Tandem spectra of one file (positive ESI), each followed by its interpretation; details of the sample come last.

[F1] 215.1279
215.1272  52% "precursor"
198.1496  13%
198.0502  55%
197.0968  20%
173.0961  14%
169.1011  15%
155.0854  18%
147.0651  36% "C6H11O4+ (C5H8 lost)"
129.0547  84% "C6H9O3+ (C5H10O lost)"
125.0960  15% "C8H13O+ (C3H6O3 lost)"
123.1166  11% "C9H15+ (C2H4O4 lost)"
111.0442  94% "C6H7O2+"
109.1015  13% "C8H13+"
107.0856  15% "C8H11+"
101.0598  100% "C5H9O2+"
95.0854  20% "C7H11+"
93.0700  18% "C7H9+"
83.0493  27% "C5H7O+"
Result: Ion C11H19O4+, likely [M+H]+ of C11H18O4; structure open. Estimated probability 0.76. tR 457 s.

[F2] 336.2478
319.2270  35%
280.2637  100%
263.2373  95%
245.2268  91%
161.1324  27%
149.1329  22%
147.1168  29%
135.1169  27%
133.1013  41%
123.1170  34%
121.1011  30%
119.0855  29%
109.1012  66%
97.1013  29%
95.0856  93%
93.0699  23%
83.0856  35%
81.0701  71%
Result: Fragments with one fitting formula: 161.1324 C12H17+, 149.1329 C11H17+, 147.1168 C11H15+, 135.1169 C10H15+, 133.1013 C10H13+, 123.1170 C9H15+, 121.1011 C9H13+, 119.0855 C9H11+, 109.1012 C8H13+, 97.1013 C7H13+, 95.0856 C7H11+, 93.0699 C7H9+, 83.0856 C6H11+, 81.0701 C6H9+. Formula: undetermined. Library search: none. tR 629 s.

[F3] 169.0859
169.0861  78% "precursor"
151.0755  53% "C9H11O2+ (H2O lost)"
146.0300  13%
141.0911  31% "C8H13O2+ (CO lost)"
128.0195  13%
127.0754  100% "C7H11O2+ (C2H2O lost)"
125.1074  16%
124.1121  11%
123.0805  57% "C8H11O+ (CH2O2 lost)"
111.0441  16% "C6H7O2+ (C3H6O lost)"
109.0649  88% "C7H9O+ (C2H4O2 lost)"
99.0442  15% "C5H7O2+ (C4H6O lost)"
95.0856  24% "C7H11+ (C2H2O3 lost)"
95.0492  14% "C6H7O+ (C3H6O2 lost)"
93.0701  12% "C7H9+ (C2H4O3 lost)"
85.0650  10% "C5H9O+ (C4H4O2 lost)"
81.0701  40% "C6H9+ (C3H4O3 lost)"
79.0545  9% "C6H7+ (C3H6O3 lost)"
Result: The ion is C9H13O3+. A better scan would help confirm this. Estimated probability 0.98. tR 196 s.
Chance of each structure for C9H12O3 [M+H]+: 3-methyl-2-(3-oxobutyl)-2H-furan-5-one, CC(=O)CCC1OC(=O)C=C1C (0.17) | Epoxyoxophorone, CC1(C)CC(=O)C2OC2(C)C1=O (0.04) | 2-(3-oxobutyl)cyclopentane-1,3-dione, CC(=O)CCC1C(=O)CCC1=O (0.03) | something else (0.76)

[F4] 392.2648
357.2076  8%
167.0337  9% "C8H7O4+"
159.1169  7% "C12H15+"
151.1111  11% "C10H15O+"
150.0273  37%
149.0237  92% "C8H5O3+"
147.1173  11% "C11H15+"
147.1018  52% "C7H15O3+"
145.1018  8% "C11H13+"
139.0754  7% "C8H11O2+"
134.1051  7%
129.0912  100% "C7H13O2+"
115.0756  97% "C6H11O2+"
109.1015  10% "C8H13+"
107.0859  8% "C8H11+"
97.0649  13% "C6H9O+"
95.0855  9% "C7H11+"
93.0701  14% "C7H9+"
Result: Ion C19H38NO7+, likely [M+NH4]+ of C19H34O7; structure open. Estimated probability 0.89. tR 560 s.

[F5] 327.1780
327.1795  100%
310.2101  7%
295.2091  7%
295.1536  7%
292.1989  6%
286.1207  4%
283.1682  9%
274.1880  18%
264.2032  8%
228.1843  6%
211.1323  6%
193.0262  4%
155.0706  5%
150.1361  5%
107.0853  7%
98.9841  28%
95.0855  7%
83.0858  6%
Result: Fragments with one fitting formula: 107.0853 C8H11+, 95.0855 C7H11+, 83.0858 C6H11+. Formula: undetermined. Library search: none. tR 492 s.

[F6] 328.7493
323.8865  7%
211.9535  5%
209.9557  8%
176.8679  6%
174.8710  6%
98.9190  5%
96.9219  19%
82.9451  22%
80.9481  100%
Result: Reads as inorganic or metal-containing ion. Estimated probability 0.80. tR 48 s.

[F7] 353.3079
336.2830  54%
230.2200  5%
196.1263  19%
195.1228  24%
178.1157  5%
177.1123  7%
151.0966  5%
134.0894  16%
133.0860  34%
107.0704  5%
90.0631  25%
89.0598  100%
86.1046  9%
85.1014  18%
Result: Fragments with one fitting formula: 151.0966 C6H15O4+, 133.0860 C6H13O3+, 107.0704 C4H11O3+, 89.0598 C4H9O2+, 85.1014 C6H13+. Formula: undetermined. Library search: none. tR 626 s.

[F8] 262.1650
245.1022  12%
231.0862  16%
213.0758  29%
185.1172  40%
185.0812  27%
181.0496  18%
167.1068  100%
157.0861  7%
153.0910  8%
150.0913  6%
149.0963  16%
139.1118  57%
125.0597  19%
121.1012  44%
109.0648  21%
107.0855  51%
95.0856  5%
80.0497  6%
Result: Tentative formulas, best first: C12H24NO5+ 0.66. If C12H24NO5+: assigned ions: 185.1172 C10H17O3+, 185.0812 C9H13O4+, 167.1068 C10H15O2+, 157.0861 C8H13O3+, 153.0910 C9H13O2+, 150.0913 C9H12NO+, 149.0963 C10H13O+, 139.1118 C9H15O+, 125.0597 C7H9O2+, 121.1012 C9H13+, 109.0648 C7H9O+, 107.0855 C8H11+, 95.0856 C7H11+. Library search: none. tR 327 s.

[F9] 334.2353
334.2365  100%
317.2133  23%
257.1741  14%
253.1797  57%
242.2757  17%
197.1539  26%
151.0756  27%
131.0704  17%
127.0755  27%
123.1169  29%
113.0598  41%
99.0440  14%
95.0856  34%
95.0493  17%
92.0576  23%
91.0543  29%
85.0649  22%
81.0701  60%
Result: Fragments with one fitting formula: 131.0704 C6H11O3+, 127.0755 C7H11O2+, 123.1169 C9H15+, 113.0598 C6H9O2+, 99.0440 C5H7O2+, 95.0856 C7H11+, 95.0493 C6H7O+, 91.0543 C7H7+, 85.0649 C5H9O+, 81.0701 C6H9+. Formula: undetermined. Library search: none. tR 609 s.

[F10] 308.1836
308.1826  73% "precursor"
291.1601  8%
290.1805  7%
276.1573  100% "C14H23NNaO3+ (CH4O lost)"
273.1714  18%
273.1445  6%
229.1433  5% "C12H21O4+ (C3H6NNa lost)"
227.1442  5%
215.1279  70% "C11H19O4+ (C4H8NNa lost)"
199.1327  8% "C11H19O3+"
197.1171  10% "C11H17O3+"
171.0797  5% "C12H11O+"
151.0754  5% "C9H11O2+"
125.0961  9% "C8H13O+"
103.0755  6% "C5H11O2+"
101.0596  6% "C5H9O2+"
97.1014  6% "C7H13+"
81.0704  6% "C6H9+"
Result: Tentative composition C15H27NNaO4+. Another ion of the same compound would help confirm this. Estimated probability 0.90. tR 431 s.

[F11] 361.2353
361.2362  100% "precursor"
343.2641  6%
329.2116  5%
320.2563  27%
269.3047  6%
164.0788  30%
163.0755  31% "C10H11O2+"
157.1019  5% "C12H13+"
109.1015  5% "C8H13+"
107.0858  8% "C8H11+"
106.0370  8%
105.0702  5% "C8H9+"
105.0338  18% "C7H5O+"
95.0858  8% "C7H11+"
93.0702  6% "C7H9+"
91.0544  15% "C7H7+"
83.0494  6% "C5H7O+"
81.0702  8% "C6H9+"
Result: Tentative composition C20H34NaO4+. Estimated probability 0.85. tR 632 s.
Chance of each structure for C20H34O4 [M+Na]+: aphidicolin, CC1(CO)C(O)CCC2(C)C1CCC1CC3CC12CCC3(O)CO (0.11) | something else (0.89)

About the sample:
Source given for the study: environmental samples
Instrument: Q Exactive
This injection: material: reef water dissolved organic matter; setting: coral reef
Project: Moorea2021 Diel PearlJam Recharge
Tags: Coral reefs, DOM
